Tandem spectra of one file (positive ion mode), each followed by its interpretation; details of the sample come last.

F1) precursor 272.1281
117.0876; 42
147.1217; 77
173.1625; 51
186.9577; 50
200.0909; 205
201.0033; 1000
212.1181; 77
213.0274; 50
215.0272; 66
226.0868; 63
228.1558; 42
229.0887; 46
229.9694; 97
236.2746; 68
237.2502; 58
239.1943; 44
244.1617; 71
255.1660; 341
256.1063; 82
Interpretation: The ion is C16H18NO3+. This scan alone may not settle the call. Much of the strong signal is not assigned to this ion. RT 3.5 min.

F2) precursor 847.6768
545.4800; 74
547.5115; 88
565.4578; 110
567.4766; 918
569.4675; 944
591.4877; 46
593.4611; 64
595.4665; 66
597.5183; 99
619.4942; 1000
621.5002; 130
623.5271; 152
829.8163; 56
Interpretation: Likely formula C53H92O6 ([M+Na]+, ion C53H92NaO6+). Class: Glycerolipids. This scan alone may not settle the call. RT 26.2 min.
Peak formulas, by exact mass: 565.4578 = C36H62NaO3+; 569.4675 = C39H62NaO+; 619.4942 = C38H67O6+

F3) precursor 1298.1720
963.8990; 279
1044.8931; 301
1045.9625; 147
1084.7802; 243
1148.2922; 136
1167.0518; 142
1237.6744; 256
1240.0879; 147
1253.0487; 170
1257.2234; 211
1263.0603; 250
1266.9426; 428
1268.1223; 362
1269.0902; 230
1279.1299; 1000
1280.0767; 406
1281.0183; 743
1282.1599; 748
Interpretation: Best ion formula, uncertain: C90H153O4+. This ion alone may not settle the call. RT 29.1 min.

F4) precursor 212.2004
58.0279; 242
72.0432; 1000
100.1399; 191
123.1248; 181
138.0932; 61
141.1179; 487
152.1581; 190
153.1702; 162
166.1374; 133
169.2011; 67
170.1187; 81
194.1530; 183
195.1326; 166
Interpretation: Likely formula C13H25NO ([M+H]+, ion C13H26NO+). Much of the strong signal is not assigned to this ion. RT 33.8 min.

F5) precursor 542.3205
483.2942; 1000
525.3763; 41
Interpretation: The ion is C26H50NNaO7P+. This scan alone may not settle the call. Much of the strong signal is not assigned to this ion. RT 7.1 min.

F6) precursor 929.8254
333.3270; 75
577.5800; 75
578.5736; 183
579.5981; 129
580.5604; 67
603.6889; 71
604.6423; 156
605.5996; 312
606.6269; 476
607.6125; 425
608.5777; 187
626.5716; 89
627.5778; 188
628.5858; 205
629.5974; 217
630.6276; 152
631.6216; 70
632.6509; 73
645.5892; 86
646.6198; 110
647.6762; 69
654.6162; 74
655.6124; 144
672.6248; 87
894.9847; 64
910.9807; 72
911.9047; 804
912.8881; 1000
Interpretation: Best ion formula, uncertain: C58H109N2O6+. This ion alone may not settle the call. RT 27.9 min.

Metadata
Source: Homo sapiens
Study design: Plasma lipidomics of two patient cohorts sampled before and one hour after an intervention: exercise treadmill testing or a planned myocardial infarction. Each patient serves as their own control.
Run details: material: plasma; method: LC-MS positive mode, Orbitrap Velos, CSH column; extract: modified Folch chloroform/methanol
Dataset: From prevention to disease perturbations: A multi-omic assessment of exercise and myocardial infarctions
